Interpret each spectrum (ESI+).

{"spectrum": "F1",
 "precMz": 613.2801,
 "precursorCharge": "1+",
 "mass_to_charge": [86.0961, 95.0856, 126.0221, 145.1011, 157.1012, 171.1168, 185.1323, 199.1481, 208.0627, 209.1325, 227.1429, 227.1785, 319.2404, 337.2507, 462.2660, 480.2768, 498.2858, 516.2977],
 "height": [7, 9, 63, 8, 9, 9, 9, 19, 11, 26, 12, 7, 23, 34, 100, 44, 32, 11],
 "label": ["C5H12N+", "C7H11+", "C2H8NO3S+", "C11H13+", "C12H13+", "C13H15+", "C14H17+", "C15H19+", "", "", "C16H19O+", "C17H23+", "C16H35N2O2S+", "C16H37N2O3S+", "", "", "", "C26H46NO7S+ loss of H3NO3S"]}
Assignment: The ion is C26H49N2O10S2+. Class: Steroids and steroid derivatives. Observed at 362 s.

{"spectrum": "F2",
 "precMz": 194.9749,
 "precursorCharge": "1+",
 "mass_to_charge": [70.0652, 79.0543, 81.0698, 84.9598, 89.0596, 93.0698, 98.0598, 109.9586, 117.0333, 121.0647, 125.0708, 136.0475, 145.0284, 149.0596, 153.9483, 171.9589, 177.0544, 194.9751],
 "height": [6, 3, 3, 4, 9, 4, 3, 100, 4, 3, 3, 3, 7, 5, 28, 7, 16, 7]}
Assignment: Reads as inorganic or metal-containing ion. A better scan would help confirm this. Observed at 363 s.

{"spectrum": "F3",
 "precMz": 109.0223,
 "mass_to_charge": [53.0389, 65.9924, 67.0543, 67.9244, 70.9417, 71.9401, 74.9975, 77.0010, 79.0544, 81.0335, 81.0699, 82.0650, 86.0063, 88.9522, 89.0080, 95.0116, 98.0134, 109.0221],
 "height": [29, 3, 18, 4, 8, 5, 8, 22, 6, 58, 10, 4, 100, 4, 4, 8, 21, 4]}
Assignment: No confident match or formula. Observed at 364 s.

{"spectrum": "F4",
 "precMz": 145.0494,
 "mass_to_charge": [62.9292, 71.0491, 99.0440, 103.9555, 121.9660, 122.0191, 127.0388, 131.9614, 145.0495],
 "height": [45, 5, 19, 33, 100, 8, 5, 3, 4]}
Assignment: The ion is C6H9O4+. Some main peaks are unassigned, so the spectrum may be mixed. Observed at 365 s.

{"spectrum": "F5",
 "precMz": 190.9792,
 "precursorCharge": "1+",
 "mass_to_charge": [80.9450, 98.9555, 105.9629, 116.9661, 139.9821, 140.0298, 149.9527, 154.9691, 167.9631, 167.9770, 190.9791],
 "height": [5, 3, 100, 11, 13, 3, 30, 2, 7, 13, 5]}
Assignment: Reads as inorganic or metal-containing ion. Observed at 365 s.

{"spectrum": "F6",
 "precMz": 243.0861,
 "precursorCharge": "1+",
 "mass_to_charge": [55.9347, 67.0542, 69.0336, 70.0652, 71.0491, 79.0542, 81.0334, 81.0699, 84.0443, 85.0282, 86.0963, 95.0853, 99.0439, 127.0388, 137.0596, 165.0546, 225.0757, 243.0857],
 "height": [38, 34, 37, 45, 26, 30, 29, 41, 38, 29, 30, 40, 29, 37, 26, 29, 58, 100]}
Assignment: Losses from the precursor: H2O to 225.0757, C6H10O5 to 81.0334, C6H8O6 to 67.0542. Small ions: 127.0388 C6H7O3+, 99.0439 C5H7O2+, 95.0853 C7H11+, 85.0282 C4H5O2+, 84.0443 C4H6NO+, 81.0699 C6H9+, 81.0334 C5H5O+, 79.0542 C6H7+, 71.0491 C4H7O+, 70.0652 C4H8N+, 69.0336 C4H5O+, 67.0542 C5H7+. Often a marker: 84.0443 (glutamate or glutamine fragment), 70.0652 (proline immonium); isomers are possible. Observed at 367 s.

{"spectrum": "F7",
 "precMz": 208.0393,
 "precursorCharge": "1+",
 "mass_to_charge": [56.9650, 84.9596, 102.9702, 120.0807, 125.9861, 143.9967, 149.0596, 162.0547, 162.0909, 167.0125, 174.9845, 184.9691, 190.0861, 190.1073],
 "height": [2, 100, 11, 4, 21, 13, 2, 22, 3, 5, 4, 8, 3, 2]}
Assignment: Likely calcium adduct ion: CaC7H10N3O2+. Observed at 368 s.

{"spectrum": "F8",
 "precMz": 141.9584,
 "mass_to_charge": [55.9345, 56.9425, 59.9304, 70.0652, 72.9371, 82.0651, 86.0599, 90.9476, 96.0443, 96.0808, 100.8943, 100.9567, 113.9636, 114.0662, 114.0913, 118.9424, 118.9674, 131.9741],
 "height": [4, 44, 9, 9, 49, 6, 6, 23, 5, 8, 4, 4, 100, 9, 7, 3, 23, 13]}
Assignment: Reads as inorganic or metal-containing ion. Observed at 368 s.

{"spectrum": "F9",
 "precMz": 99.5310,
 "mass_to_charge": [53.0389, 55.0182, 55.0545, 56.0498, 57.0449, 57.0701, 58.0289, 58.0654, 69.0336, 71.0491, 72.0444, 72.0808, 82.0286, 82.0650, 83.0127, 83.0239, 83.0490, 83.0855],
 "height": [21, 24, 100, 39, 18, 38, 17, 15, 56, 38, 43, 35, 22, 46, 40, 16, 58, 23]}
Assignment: No confident match or formula. Observed at 369 s.

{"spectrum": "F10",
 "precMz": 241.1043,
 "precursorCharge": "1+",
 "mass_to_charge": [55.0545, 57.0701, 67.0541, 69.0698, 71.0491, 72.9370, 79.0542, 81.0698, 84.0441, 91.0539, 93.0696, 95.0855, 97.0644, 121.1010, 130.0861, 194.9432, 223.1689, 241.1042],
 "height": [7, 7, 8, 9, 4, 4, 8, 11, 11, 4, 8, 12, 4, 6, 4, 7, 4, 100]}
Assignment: Small ions: 130.0861 C6H12NO2+, 97.0644 C6H9O+, 95.0855 C7H11+, 91.0539 C7H7+, 84.0441 C4H6NO+, 81.0698 C6H9+, 79.0542 C6H7+, 71.0491 C4H7O+, 69.0698 C5H9+, 67.0541 C5H7+, 57.0701 C4H9+, 55.0545 C4H7+. Often a marker: 91.0539 (benzyl or tropylium), 84.0441 (glutamate or glutamine fragment); isomers are possible. Observed at 370 s.

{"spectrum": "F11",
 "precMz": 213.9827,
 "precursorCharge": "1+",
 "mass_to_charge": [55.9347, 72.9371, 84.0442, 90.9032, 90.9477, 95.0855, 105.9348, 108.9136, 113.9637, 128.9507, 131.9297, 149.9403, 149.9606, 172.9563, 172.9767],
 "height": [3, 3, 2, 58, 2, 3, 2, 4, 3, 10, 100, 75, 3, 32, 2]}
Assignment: Reads as inorganic or metal-containing ion. Observed at 371 s.

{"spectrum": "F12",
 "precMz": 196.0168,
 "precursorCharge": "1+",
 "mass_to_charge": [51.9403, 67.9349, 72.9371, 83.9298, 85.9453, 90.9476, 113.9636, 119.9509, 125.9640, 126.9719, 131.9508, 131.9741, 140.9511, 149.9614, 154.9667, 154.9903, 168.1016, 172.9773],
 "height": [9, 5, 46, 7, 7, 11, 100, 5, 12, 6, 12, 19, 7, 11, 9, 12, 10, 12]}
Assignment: Reads as inorganic or metal-containing ion. Observed at 372 s.

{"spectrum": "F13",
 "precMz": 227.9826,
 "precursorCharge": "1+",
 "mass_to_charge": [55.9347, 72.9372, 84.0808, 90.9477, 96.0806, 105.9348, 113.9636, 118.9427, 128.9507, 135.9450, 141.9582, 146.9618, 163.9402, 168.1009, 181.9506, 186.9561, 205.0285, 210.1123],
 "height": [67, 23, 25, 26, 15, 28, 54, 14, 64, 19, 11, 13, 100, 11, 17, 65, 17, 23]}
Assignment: Reads as inorganic or metal-containing ion. Observed at 372 s.

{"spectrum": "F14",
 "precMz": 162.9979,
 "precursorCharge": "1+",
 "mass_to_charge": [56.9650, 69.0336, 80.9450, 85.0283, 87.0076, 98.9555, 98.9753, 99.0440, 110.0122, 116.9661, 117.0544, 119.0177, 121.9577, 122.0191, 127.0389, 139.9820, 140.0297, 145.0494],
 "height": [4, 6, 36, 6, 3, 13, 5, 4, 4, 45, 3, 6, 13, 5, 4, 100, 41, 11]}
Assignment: Reads as inorganic or metal-containing ion. A better scan would help confirm this. Observed at 372 s.

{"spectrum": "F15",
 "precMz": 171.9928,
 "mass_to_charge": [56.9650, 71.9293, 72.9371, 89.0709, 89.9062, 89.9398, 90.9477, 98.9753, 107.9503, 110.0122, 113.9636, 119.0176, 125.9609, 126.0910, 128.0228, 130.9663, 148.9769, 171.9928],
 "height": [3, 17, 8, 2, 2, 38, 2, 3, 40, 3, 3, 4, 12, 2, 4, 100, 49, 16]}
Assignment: Reads as inorganic or metal-containing ion. Observed at 374 s.

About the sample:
Species: Mus musculus
Mass spectrometer: Q Exactive
Run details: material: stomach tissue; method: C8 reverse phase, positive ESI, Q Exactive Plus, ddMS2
Dataset: Mice GIMap Stomach Positive
Accession: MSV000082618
